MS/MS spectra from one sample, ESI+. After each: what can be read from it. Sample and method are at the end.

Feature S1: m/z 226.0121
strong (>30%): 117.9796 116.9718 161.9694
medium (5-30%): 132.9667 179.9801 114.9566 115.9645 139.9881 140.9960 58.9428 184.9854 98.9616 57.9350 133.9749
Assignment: Likely inorganic or metal-containing ion. It comes off at 4.7 min.

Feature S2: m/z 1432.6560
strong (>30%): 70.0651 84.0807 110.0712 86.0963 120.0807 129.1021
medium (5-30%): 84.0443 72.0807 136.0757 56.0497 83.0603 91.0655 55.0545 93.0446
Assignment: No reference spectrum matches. Formula: undetermined. Low-mass fragments fit 129.1021 C6H13N2O+, 110.0712 C5H8N3+, 86.0963 C5H12N+, 84.0807 C5H10N+, 70.0651 C4H8N+. Often a marker: 110.0712 (histidine immonium), 86.0963 (leucine or isoleucine immonium), 84.0807 (lysine or pipecolate immonium); isomers are possible. It comes off at 4.9 min.

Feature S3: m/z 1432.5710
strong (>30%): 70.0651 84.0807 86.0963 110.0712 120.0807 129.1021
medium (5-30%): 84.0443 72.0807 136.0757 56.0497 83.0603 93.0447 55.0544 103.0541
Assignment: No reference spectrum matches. Formula: undetermined. Low-mass fragments fit 129.1021 C6H13N2O+, 110.0712 C5H8N3+, 86.0963 C5H12N+, 84.0807 C5H10N+, 70.0651 C4H8N+. Often a marker: 110.0712 (histidine immonium), 86.0963 (leucine or isoleucine immonium), 84.0807 (lysine or pipecolate immonium); isomers are possible. It comes off at 5.4 min.

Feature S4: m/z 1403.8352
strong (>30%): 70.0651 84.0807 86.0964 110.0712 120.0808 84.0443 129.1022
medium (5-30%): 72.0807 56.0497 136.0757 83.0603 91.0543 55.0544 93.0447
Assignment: Ion formula probably C70H111N14O16+. This ion alone may not settle the call. It comes off at 5.2 min.

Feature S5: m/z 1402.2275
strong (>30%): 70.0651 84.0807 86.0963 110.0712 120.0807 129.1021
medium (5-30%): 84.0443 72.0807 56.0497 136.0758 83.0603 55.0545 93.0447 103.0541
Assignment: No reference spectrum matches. Formula: undetermined. Low-mass fragments fit 129.1021 C6H13N2O+, 110.0712 C5H8N3+, 86.0963 C5H12N+, 84.0807 C5H10N+, 70.0651 C4H8N+. Often a marker: 110.0712 (histidine immonium), 86.0963 (leucine or isoleucine immonium), 84.0807 (lysine or pipecolate immonium); isomers are possible. It comes off at 5.2 min.

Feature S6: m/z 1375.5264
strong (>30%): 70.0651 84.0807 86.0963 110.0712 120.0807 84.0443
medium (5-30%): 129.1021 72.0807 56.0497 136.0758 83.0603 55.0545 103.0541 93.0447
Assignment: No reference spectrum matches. Formula: undetermined. Low-mass fragments fit 110.0712 C5H8N3+, 86.0963 C5H12N+, 84.0807 C5H10N+, 84.0443 C4H6NO+, 70.0651 C4H8N+. Often a marker: 110.0712 (histidine immonium), 86.0963 (leucine or isoleucine immonium), 84.0807 (lysine or pipecolate immonium); isomers are possible. It comes off at 5.2 min.

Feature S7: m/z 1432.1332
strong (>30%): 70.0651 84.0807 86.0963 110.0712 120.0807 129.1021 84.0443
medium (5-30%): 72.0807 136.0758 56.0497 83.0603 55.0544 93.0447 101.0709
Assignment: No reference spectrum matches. Formula: undetermined. Low-mass fragments fit 129.1021 C6H13N2O+, 110.0712 C5H8N3+, 86.0963 C5H12N+, 84.0807 C5H10N+, 70.0651 C4H8N+. Often a marker: 110.0712 (histidine immonium), 86.0963 (leucine or isoleucine immonium), 84.0807 (lysine or pipecolate immonium); isomers are possible. It comes off at 4.8 min.

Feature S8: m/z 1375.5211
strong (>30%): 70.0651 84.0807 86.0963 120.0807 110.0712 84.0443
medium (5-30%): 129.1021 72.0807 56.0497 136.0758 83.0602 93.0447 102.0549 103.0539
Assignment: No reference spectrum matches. Formula: undetermined. Low-mass fragments fit 110.0712 C5H8N3+, 86.0963 C5H12N+, 84.0807 C5H10N+, 84.0443 C4H6NO+, 70.0651 C4H8N+. Often a marker: 110.0712 (histidine immonium), 86.0963 (leucine or isoleucine immonium), 84.0807 (lysine or pipecolate immonium); isomers are possible. It comes off at 5.1 min.

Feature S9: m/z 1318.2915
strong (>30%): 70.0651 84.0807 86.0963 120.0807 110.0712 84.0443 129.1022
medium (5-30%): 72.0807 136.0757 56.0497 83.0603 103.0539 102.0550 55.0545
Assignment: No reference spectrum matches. Formula: undetermined. Low-mass fragments fit 110.0712 C5H8N3+, 86.0963 C5H12N+, 84.0807 C5H10N+, 84.0443 C4H6NO+, 70.0651 C4H8N+. Often a marker: 110.0712 (histidine immonium), 86.0963 (leucine or isoleucine immonium), 84.0807 (lysine or pipecolate immonium); isomers are possible. It comes off at 5.2 min.

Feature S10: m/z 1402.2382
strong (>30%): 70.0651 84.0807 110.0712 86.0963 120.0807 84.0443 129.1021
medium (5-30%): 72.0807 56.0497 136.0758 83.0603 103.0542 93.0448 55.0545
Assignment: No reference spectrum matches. Formula: undetermined. Low-mass fragments fit 110.0712 C5H8N3+, 86.0963 C5H12N+, 84.0807 C5H10N+, 84.0443 C4H6NO+, 70.0651 C4H8N+. Often a marker: 110.0712 (histidine immonium), 86.0963 (leucine or isoleucine immonium), 84.0807 (lysine or pipecolate immonium); isomers are possible. It comes off at 4.8 min.

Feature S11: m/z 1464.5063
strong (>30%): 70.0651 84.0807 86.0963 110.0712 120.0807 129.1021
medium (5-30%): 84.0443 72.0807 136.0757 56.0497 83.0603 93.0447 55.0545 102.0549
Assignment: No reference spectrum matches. Formula: undetermined. Low-mass fragments fit 129.1021 C6H13N2O+, 110.0712 C5H8N3+, 86.0963 C5H12N+, 84.0807 C5H10N+, 70.0651 C4H8N+. Often a marker: 110.0712 (histidine immonium), 86.0963 (leucine or isoleucine immonium), 84.0807 (lysine or pipecolate immonium); isomers are possible. It comes off at 4.7 min.

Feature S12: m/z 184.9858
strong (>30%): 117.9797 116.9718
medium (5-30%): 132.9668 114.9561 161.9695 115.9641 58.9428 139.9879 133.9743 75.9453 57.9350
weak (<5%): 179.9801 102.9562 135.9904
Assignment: Likely inorganic or metal-containing ion. It comes off at 4.7 min.

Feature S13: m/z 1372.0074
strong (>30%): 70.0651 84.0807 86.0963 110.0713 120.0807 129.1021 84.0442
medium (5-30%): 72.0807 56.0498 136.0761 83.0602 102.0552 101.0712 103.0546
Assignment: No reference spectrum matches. Formula: undetermined. Low-mass fragments fit 129.1021 C6H13N2O+, 110.0713 C5H8N3+, 86.0963 C5H12N+, 84.0807 C5H10N+, 70.0651 C4H8N+. Often a marker: 110.0713 (histidine immonium), 86.0963 (leucine or isoleucine immonium), 84.0807 (lysine or pipecolate immonium); isomers are possible. It comes off at 5.0 min.

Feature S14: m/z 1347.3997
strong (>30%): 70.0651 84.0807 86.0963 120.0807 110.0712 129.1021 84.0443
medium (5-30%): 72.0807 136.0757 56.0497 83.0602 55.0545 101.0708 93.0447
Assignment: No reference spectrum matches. Formula: undetermined. Low-mass fragments fit 129.1021 C6H13N2O+, 110.0712 C5H8N3+, 86.0963 C5H12N+, 84.0807 C5H10N+, 70.0651 C4H8N+. Often a marker: 110.0712 (histidine immonium), 86.0963 (leucine or isoleucine immonium), 84.0807 (lysine or pipecolate immonium); isomers are possible. It comes off at 5.3 min.

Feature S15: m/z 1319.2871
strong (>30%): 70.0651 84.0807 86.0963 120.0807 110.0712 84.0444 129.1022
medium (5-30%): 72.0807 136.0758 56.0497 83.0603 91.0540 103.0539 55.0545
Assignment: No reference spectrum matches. Formula: undetermined. Low-mass fragments fit 110.0712 C5H8N3+, 86.0963 C5H12N+, 84.0807 C5H10N+, 84.0444 C4H6NO+, 70.0651 C4H8N+. Often a marker: 110.0712 (histidine immonium), 86.0963 (leucine or isoleucine immonium), 84.0807 (lysine or pipecolate immonium); isomers are possible. It comes off at 5.0 min.

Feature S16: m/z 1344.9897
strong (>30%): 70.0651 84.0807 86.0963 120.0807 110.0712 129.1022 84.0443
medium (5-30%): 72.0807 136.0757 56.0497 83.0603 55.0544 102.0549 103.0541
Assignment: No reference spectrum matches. Formula: undetermined. Low-mass fragments fit 129.1022 C6H13N2O+, 110.0712 C5H8N3+, 86.0963 C5H12N+, 84.0807 C5H10N+, 70.0651 C4H8N+. Often a marker: 110.0712 (histidine immonium), 86.0963 (leucine or isoleucine immonium), 84.0807 (lysine or pipecolate immonium); isomers are possible. It comes off at 4.9 min.

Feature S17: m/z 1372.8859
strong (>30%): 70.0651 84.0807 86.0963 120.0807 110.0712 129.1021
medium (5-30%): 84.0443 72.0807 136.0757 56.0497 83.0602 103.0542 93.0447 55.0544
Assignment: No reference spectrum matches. Formula: undetermined. Low-mass fragments fit 129.1021 C6H13N2O+, 110.0712 C5H8N3+, 86.0963 C5H12N+, 84.0807 C5H10N+, 70.0651 C4H8N+. Often a marker: 110.0712 (histidine immonium), 86.0963 (leucine or isoleucine immonium), 84.0807 (lysine or pipecolate immonium); isomers are possible. It comes off at 4.9 min.

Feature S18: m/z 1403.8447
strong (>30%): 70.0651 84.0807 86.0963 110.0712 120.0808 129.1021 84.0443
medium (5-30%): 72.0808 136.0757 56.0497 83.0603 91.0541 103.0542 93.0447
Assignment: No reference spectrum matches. Formula: undetermined. Low-mass fragments fit 129.1021 C6H13N2O+, 110.0712 C5H8N3+, 86.0963 C5H12N+, 84.0807 C5H10N+, 70.0651 C4H8N+. Often a marker: 110.0712 (histidine immonium), 86.0963 (leucine or isoleucine immonium), 84.0807 (lysine or pipecolate immonium); isomers are possible. It comes off at 5.1 min.

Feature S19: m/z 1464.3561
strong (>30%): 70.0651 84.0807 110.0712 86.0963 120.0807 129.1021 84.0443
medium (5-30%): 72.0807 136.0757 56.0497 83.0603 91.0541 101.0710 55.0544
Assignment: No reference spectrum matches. Formula: undetermined. Low-mass fragments fit 129.1021 C6H13N2O+, 110.0712 C5H8N3+, 86.0963 C5H12N+, 84.0807 C5H10N+, 70.0651 C4H8N+. Often a marker: 110.0712 (histidine immonium), 86.0963 (leucine or isoleucine immonium), 84.0807 (lysine or pipecolate immonium); isomers are possible. It comes off at 5.3 min.

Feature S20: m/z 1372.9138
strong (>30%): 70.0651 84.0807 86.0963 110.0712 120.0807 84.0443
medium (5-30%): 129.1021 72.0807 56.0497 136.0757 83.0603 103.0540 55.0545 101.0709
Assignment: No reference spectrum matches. Formula: undetermined. Low-mass fragments fit 110.0712 C5H8N3+, 86.0963 C5H12N+, 84.0807 C5H10N+, 84.0443 C4H6NO+, 70.0651 C4H8N+. Often a marker: 110.0712 (histidine immonium), 86.0963 (leucine or isoleucine immonium), 84.0807 (lysine or pipecolate immonium); isomers are possible. It comes off at 4.9 min.

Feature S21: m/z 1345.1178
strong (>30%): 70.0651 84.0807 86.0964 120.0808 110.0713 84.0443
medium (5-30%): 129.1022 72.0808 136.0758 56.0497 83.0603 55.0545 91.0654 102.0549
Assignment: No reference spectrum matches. Formula: undetermined. Low-mass fragments fit 110.0713 C5H8N3+, 86.0964 C5H12N+, 84.0807 C5H10N+, 84.0443 C4H6NO+, 70.0651 C4H8N+. Often a marker: 110.0713 (histidine immonium), 86.0964 (leucine or isoleucine immonium), 84.0807 (lysine or pipecolate immonium); isomers are possible. It comes off at 5.1 min.

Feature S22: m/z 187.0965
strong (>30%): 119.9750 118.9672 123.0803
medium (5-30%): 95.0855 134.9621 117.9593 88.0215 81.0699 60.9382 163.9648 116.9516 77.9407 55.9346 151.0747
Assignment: The ion is C9H15O4+. This scan alone may not settle the call. Much of the strong signal is not assigned to this ion. It comes off at 4.7 min.

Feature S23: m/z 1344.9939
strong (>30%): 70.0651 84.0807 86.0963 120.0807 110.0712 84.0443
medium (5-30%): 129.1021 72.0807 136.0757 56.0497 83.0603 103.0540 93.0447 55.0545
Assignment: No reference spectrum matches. Formula: undetermined. Low-mass fragments fit 110.0712 C5H8N3+, 86.0963 C5H12N+, 84.0807 C5H10N+, 84.0443 C4H6NO+, 70.0651 C4H8N+. Often a marker: 110.0712 (histidine immonium), 86.0963 (leucine or isoleucine immonium), 84.0807 (lysine or pipecolate immonium); isomers are possible. It comes off at 4.8 min.

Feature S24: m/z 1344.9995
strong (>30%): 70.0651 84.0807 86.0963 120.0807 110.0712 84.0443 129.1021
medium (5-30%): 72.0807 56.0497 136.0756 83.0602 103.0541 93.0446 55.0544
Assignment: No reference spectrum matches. Formula: undetermined. Low-mass fragments fit 110.0712 C5H8N3+, 86.0963 C5H12N+, 84.0807 C5H10N+, 84.0443 C4H6NO+, 70.0651 C4H8N+. Often a marker: 110.0712 (histidine immonium), 86.0963 (leucine or isoleucine immonium), 84.0807 (lysine or pipecolate immonium); isomers are possible. It comes off at 5.1 min.

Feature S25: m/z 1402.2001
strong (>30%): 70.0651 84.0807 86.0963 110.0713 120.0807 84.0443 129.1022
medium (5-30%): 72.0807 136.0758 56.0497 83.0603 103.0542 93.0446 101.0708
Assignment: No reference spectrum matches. Formula: undetermined. Low-mass fragments fit 110.0713 C5H8N3+, 86.0963 C5H12N+, 84.0807 C5H10N+, 84.0443 C4H6NO+, 70.0651 C4H8N+. Often a marker: 110.0713 (histidine immonium), 86.0963 (leucine or isoleucine immonium), 84.0807 (lysine or pipecolate immonium); isomers are possible. It comes off at 5.1 min.

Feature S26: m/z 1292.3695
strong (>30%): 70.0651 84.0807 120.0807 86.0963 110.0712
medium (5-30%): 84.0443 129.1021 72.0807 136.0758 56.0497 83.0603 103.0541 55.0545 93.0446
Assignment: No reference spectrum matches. Formula: undetermined. Low-mass fragments fit 110.0712 C5H8N3+, 86.0963 C5H12N+, 84.0807 C5H10N+, 84.0443 C4H6NO+, 70.0651 C4H8N+. Often a marker: 110.0712 (histidine immonium), 86.0963 (leucine or isoleucine immonium), 84.0807 (lysine or pipecolate immonium); isomers are possible. It comes off at 4.9 min.

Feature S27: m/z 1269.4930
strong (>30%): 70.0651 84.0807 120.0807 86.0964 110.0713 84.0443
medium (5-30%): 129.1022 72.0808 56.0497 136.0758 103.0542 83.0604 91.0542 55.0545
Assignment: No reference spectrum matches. Formula: undetermined. Low-mass fragments fit 110.0713 C5H8N3+, 86.0964 C5H12N+, 84.0807 C5H10N+, 84.0443 C4H6NO+, 70.0651 C4H8N+. Often a marker: 110.0713 (histidine immonium), 86.0964 (leucine or isoleucine immonium), 84.0807 (lysine or pipecolate immonium); isomers are possible. It comes off at 5.2 min.

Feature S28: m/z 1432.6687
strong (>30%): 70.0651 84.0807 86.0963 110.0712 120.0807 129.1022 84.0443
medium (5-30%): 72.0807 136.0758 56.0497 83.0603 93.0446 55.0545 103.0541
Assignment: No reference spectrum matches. Formula: undetermined. Low-mass fragments fit 129.1022 C6H13N2O+, 110.0712 C5H8N3+, 86.0963 C5H12N+, 84.0807 C5H10N+, 70.0651 C4H8N+. Often a marker: 110.0712 (histidine immonium), 86.0963 (leucine or isoleucine immonium), 84.0807 (lysine or pipecolate immonium); isomers are possible. It comes off at 4.7 min.

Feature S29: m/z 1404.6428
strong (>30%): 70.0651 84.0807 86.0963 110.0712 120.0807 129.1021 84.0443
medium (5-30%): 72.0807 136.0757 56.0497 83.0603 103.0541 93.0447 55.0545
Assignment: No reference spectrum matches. Formula: undetermined. Low-mass fragments fit 129.1021 C6H13N2O+, 110.0712 C5H8N3+, 86.0963 C5H12N+, 84.0807 C5H10N+, 70.0651 C4H8N+. Often a marker: 110.0712 (histidine immonium), 86.0963 (leucine or isoleucine immonium), 84.0807 (lysine or pipecolate immonium); isomers are possible. It comes off at 5.2 min.

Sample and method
Source: Mus musculus
Instrument: Q Exactive
Genotype: wild type
Material: blood serum
Extract: 70% methanol
Study: BAAT knockout mouse metabolome
MassIVE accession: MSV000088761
